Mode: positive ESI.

Spectrum(spectrumId="F1", parentMz=274.1740, ms2=[(84.046, 12), (84.081, 38, "C5H10N+"), (86.097, 100, "C5H12N+"), (87.102, 8), (90.056, 12), (101.071, 11, "C4H9N2O+"), (102.057, 12), (116.071, 19, "C5H10NO2+"), (120.079, 13), (129.102, 27, "C6H13N2O+"), (130.086, 24, "C6H12NO2+"), (143.118, 14, "C7H15N2O+"), (147.111, 23), (156.074, 9), (157.133, 28, "C8H17N2O+"), (158.093, 9), (159.076, 17, "C6H11N2O3+"), (161.092, 16, "C6H13N2O3+"), (173.126, 8), (175.118, 25), (185.127, 92, "C9H17N2O2+"), (185.163, 19), (186.129, 9), (189.120, 15), (201.121, 11), (213.157, 10), (244.168, 10), (274.176, 42, "C12H24N3O4+ precursor")])
-> Likely formula C12H23N3O4 ([M+H]+, ion C12H24N3O4+). Estimated probability 0.85. Observed at 107 s.

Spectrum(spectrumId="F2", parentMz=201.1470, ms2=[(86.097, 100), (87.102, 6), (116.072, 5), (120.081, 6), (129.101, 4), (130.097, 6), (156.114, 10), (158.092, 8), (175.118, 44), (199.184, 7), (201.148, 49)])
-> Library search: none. No formula scored well. Observed at 109 s.

Spectrum(spectrumId="F3", parentMz=237.1577, ms2=[(84.082, 26), (86.097, 49, "C5H12N+"), (87.056, 12, "C3H7N2O+"), (88.041, 7), (110.025, 7), (112.085, 7), (116.072, 10), (120.081, 23, "C8H10N+"), (129.101, 35, "C6H13N2O+"), (130.086, 26, "C6H12NO2+"), (133.029, 9), (141.101, 33, "C7H13N2O+"), (142.086, 35, "C7H12NO2+"), (147.113, 53, "C6H15N2O2+"), (166.086, 16, "C9H12NO2+"), (171.130, 7), (175.120, 15), (176.120, 9), (185.126, 8), (185.169, 7), (190.089, 36), (192.087, 9), (199.123, 7), (200.139, 10), (219.121, 11), (220.132, 100, "C13H18NO2+"), (228.138, 8), (237.158, 43, "C13H21N2O2+ precursor")])
-> Best ion formula, uncertain: C13H21N2O2+. A better scan would help confirm this. Estimated probability 0.70. Observed at 109 s.

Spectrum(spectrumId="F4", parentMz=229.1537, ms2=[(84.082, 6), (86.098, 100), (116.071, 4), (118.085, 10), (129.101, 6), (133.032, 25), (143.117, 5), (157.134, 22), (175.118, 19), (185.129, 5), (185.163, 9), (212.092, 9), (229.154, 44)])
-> Ion formula C11H21N2O3+; adduct and structure open. A better scan would help confirm this. Observed at 109 s.

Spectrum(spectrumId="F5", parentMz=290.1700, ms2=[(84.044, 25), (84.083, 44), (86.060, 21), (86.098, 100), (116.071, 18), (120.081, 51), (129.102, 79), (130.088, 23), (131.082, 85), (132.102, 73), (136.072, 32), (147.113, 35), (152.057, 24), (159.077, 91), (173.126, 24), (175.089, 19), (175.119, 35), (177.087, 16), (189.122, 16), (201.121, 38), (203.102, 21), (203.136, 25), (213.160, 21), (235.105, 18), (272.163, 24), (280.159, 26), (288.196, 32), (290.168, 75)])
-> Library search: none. No formula scored well. By mass alone: 147.113 C6H15N2O2+, 120.081 C8H10N+, 116.071 C5H10NO2+, 86.060 C4H8NO+, 84.044 C4H6NO+. Observed at 110 s.

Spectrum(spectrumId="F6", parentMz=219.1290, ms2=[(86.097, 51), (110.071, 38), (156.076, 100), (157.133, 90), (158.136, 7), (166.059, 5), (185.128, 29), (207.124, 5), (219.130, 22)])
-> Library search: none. No formula scored well. By mass alone: 86.097 C5H12N+. Observed at 111 s.

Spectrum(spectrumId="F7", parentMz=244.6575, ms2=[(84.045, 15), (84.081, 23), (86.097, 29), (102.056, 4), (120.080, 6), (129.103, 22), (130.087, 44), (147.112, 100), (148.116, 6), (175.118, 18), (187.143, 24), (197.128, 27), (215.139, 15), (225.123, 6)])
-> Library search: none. No formula scored well. Observed at 111 s.

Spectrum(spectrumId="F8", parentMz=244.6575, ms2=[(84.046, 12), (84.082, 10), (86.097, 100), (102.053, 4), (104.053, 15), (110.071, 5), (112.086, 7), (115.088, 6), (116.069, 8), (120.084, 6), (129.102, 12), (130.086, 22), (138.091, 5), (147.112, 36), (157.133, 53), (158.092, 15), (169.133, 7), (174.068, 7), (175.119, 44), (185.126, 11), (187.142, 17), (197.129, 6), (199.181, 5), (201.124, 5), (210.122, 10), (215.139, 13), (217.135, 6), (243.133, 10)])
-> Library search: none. No formula scored well. Observed at 113 s.

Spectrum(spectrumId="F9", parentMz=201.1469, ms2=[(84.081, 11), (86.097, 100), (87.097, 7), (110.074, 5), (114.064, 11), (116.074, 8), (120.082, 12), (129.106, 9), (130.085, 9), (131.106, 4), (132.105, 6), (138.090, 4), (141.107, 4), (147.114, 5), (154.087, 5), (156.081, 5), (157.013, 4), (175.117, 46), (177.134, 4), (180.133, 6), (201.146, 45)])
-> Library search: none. No formula scored well. Observed at 115 s.

Spectrum(spectrumId="F10", parentMz=229.1539, ms2=[(86.097, 37, "C5H12N+"), (116.071, 57, "C5H10NO2+"), (117.074, 3), (129.102, 3, "C6H13N2O+"), (229.154, 100, "C11H21N2O3+ precursor")])
-> Tentatively H-Ile-Pro-OH, CCC(C)C(N)C(=O)N1CCCC1C(=O)O or a related isomer (C11H20N2O3, [M+H]+). Estimated probability 0.51. Observed at 118 s.
Structure candidates for C11H20N2O3 [M+H]+, most likely first: H-Ile-Pro-OH, CCC(C)C(N)C(=O)N1CCCC1C(=O)O 18%; Leucylproline, CC(C)CC(N)C(=O)N1CCCC1C(=O)O 14%; none of these 68%

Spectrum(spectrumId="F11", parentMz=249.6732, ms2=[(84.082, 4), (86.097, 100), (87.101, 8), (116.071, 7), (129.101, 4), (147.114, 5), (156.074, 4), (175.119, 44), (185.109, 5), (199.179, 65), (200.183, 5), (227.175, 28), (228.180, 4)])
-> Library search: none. No formula scored well. Observed at 119 s.

Spectrum(spectrumId="F12", parentMz=263.1417, ms2=[(84.046, 5), (84.082, 8), (86.097, 100, "C5H12N+"), (87.100, 11), (104.051, 4), (120.082, 6), (129.102, 6, "C6H13N2O+"), (130.062, 5), (132.081, 6, "C9H10N+"), (132.102, 10, "C6H14NO2+"), (133.104, 9, "C7H17S+"), (136.075, 10, "C8H10NO+"), (144.080, 9, "C10H10N+"), (147.111, 5), (150.059, 17, "C5H12NO2S+"), (159.091, 15, "C10H11N2+"), (175.117, 5), (217.142, 4), (245.092, 26), (261.144, 12), (263.142, 57, "C11H23N2O3S+ precursor")])
-> Tentatively Leu-met, CSCCC(NC(=O)C(N)CC(C)C)C(=O)O or a related isomer (C11H22N2O3S, [M+H]+). Estimated probability 0.69. Observed at 120 s.
Structure candidates for C11H22N2O3S [M+H]+, most likely first: Leu-met, CSCCC(NC(=O)C(N)CC(C)C)C(=O)O 36%; H-Ile-Met-OH, CCC(C)C(N)C(=O)NC(CCSC)C(=O)O 6%; none of these 58%

Spectrum(spectrumId="F13", parentMz=362.1920, ms2=[(84.045, 23, "C4H6NO+"), (84.082, 20), (86.098, 100), (102.055, 14, "C4H8NO2+"), (120.081, 27, "C8H10N+"), (129.102, 59, "C6H13N2O+"), (132.102, 53, "C6H14NO2+"), (136.075, 24, "C8H10NO+"), (140.071, 34, "C7H10NO2+"), (155.081, 14, "C7H11N2O2+"), (185.093, 28, "C8H13N2O3+"), (187.110, 14, "C11H13N3+•"), (199.180, 34, "C11H23N2O+"), (203.101, 55, "C8H15N2O4+"), (215.101, 21, "C9H15N2O4+"), (227.173, 37), (231.098, 87, "C9H15N2O5+"), (233.149, 23, "C10H21N2O4+"), (246.090, 27), (247.124, 15), (344.178, 30), (344.657, 14), (345.186, 16), (359.167, 16), (359.901, 31), (360.211, 37), (360.691, 15), (362.190, 82, "C15H28N3O7+ precursor")])
-> Best ion formula, uncertain: C15H28N3O7+. Estimated probability 0.57. Observed at 120 s.
Structure candidates for C15H27N3O7 [M+H]+, most likely first: Glu-Thr-Ile, CCC(C)C(NC(=O)C(NC(=O)C(N)CCC(=O)O)C(C)O)C(=O)O 9%; Thr-Glu-Ile, CCC(C)C(NC(=O)C(CCC(=O)O)NC(=O)C(N)C(C)O)C(=O)O 6%; Thr-Glu-Leu, CC(C)CC(NC(=O)C(CCC(=O)O)NC(=O)C(N)C(C)O)C(=O)O 6%; Ile-Glu-Thr, CCC(C)C(N)C(=O)NC(CCC(=O)O)C(=O)NC(C(=O)O)C(C)O 5%; none of these 74%

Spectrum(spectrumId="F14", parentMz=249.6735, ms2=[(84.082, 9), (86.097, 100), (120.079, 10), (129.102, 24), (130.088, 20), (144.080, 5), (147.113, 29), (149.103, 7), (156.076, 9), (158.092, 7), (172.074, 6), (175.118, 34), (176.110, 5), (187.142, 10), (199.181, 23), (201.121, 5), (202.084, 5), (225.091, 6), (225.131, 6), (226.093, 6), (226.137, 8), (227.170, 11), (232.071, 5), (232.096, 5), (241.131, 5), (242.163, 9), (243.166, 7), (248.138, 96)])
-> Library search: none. No formula scored well. Observed at 121 s.

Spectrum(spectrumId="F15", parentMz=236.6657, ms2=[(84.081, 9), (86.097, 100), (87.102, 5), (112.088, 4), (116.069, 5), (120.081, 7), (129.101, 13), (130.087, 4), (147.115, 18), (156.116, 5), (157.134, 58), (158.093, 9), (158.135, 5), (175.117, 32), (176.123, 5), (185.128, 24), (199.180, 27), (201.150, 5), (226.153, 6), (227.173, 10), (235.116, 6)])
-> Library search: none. No formula scored well. Observed at 122 s.

Spectrum(spectrumId="F16", parentMz=288.1925, ms2=[(84.082, 11), (86.097, 100, "C5H12N+"), (102.053, 12), (110.072, 12), (116.070, 12, "C5H10NO2+"), (120.081, 10, "C8H10N+"), (129.102, 38, "C6H13N2O+"), (130.088, 16), (136.076, 10, "C8H10NO+"), (143.119, 16), (147.113, 27, "C6H15N2O2+"), (155.082, 11), (156.071, 13), (157.134, 18, "C8H17N2O+"), (158.092, 9, "C6H12N3O2+"), (159.111, 9), (171.112, 40, "C8H15N2O2+"), (175.120, 14), (185.126, 12), (185.163, 20, "C10H21N2O+"), (189.123, 19, "C8H17N2O3+"), (199.177, 9), (200.135, 10), (201.117, 8), (251.130, 10), (286.169, 9), (286.687, 15), (288.196, 39)])
-> Best ion formula, uncertain: C13H26N3O4+. A better scan would help confirm this. Estimated probability 0.76. Observed at 122 s.
Structure candidates for C13H25N3O4 [M+H]+, most likely first: Gly-Ile-Val, CCC(C)C(NC(=O)CN)C(=O)NC(C(=O)O)C(C)C 11%; Gly-Leu-Val, CC(C)CC(NC(=O)CN)C(=O)NC(C(=O)O)C(C)C 3%; Gly-Val-Ile, CCC(C)C(NC(=O)C(NC(=O)CN)C(C)C)C(=O)O 3%; none of these 83%

Spectrum(spectrumId="F17", parentMz=263.1409, ms2=[(84.082, 6), (86.097, 95, "C5H12N+"), (87.100, 4), (120.080, 12, "C8H10N+"), (129.102, 13, "C6H13N2O+"), (133.031, 6, "C5H9O2S+"), (143.116, 4), (150.057, 25), (157.132, 5), (175.118, 4), (215.137, 6), (263.141, 100, "C11H23N2O3S+ precursor")])
-> Likely formula C11H22N2O3S ([M+H]+, ion C11H23N2O3S+). A better scan would help confirm this. Estimated probability 0.82. Observed at 123 s.

Spectrum(spectrumId="F18", parentMz=263.1410, ms2=[(84.082, 6), (86.097, 100, "C5H12N+"), (87.101, 7), (120.081, 9, "C8H10N+"), (129.103, 10), (136.074, 4), (150.059, 22, "C5H12NO2S+"), (175.118, 11), (244.136, 10), (263.141, 71, "C11H23N2O3S+ precursor")])
-> Tentatively Leu-met, CSCCC(NC(=O)C(N)CC(C)C)C(=O)O or a related isomer (C11H22N2O3S, [M+H]+). A better scan would help confirm this. Estimated probability 0.54. Observed at 124 s.
Structure candidates for C11H22N2O3S [M+H]+, most likely first: H-Ile-Met-OH, CCC(C)C(N)C(=O)NC(CCSC)C(=O)O 7%; Leu-met, CSCCC(NC(=O)C(N)CC(C)C)C(=O)O 3%; none of these 90%

Spectrum(spectrumId="F19", parentMz=231.1694, ms2=[(84.045, 4, "C4H6NO+"), (84.082, 7), (86.096, 57, "C5H12N+"), (108.057, 3), (112.087, 5), (116.070, 10, "C5H10NO2+"), (118.089, 5), (129.102, 6, "C6H13N2O+"), (130.066, 3), (130.088, 10), (132.101, 11, "C6H14NO2+"), (133.102, 3), (143.116, 4), (147.113, 15, "C6H15N2O2+"), (159.081, 4), (168.134, 3), (173.125, 6), (174.131, 4), (175.117, 6), (184.095, 5), (185.168, 6), (201.123, 12, "C9H17N2O3+"), (212.091, 3), (212.113, 7), (213.097, 3), (214.147, 8), (226.145, 5), (231.169, 100, "C11H23N2O3+ precursor")])
-> Likely formula C11H22N2O3 ([M+H]+, ion C11H23N2O3+). Estimated probability 0.82. Observed at 124 s.

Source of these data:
Source: Mus musculus
Acquired on: maXis
Extract: ethanol-water (9:1)
Strain: C57Bl/6
Method: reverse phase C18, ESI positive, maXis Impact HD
Treatment: normal chow diet
Time: 6 months
Genotype: wild type
Antibiotics: none
Material: feces
Data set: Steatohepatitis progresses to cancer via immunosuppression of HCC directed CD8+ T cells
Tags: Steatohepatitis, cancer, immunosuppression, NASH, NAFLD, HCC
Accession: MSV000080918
